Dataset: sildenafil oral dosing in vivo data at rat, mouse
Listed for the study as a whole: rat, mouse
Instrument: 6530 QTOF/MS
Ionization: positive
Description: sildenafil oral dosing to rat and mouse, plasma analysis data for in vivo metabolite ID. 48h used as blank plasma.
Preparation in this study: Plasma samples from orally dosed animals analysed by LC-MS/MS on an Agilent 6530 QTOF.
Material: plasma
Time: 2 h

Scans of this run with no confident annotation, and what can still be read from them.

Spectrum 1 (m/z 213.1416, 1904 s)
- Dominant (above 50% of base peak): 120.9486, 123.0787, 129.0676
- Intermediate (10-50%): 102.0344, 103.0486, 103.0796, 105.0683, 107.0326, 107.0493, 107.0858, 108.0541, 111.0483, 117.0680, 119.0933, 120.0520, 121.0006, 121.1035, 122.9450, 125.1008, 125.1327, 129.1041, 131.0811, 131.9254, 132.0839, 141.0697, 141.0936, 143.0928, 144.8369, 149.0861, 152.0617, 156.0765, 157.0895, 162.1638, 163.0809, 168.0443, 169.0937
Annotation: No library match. No confident formula. By mass alone: 125.1327 C9H17+, 107.0858 C8H11+.

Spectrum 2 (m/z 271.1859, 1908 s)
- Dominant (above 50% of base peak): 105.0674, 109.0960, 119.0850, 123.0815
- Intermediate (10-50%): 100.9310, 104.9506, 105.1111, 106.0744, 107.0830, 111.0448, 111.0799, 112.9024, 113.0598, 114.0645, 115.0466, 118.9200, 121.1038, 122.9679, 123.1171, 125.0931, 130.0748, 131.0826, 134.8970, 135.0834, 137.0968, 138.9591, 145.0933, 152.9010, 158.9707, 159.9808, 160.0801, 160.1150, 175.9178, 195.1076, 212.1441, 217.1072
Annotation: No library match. No confident formula. By mass alone: 123.1171 C9H15+.

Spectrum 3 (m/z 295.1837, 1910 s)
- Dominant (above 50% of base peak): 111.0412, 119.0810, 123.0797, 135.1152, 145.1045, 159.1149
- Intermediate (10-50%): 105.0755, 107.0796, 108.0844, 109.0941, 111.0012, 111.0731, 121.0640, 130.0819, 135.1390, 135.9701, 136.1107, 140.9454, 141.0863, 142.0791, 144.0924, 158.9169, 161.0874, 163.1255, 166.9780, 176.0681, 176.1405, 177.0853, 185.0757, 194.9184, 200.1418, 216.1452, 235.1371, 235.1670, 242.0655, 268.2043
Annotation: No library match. No confident formula.
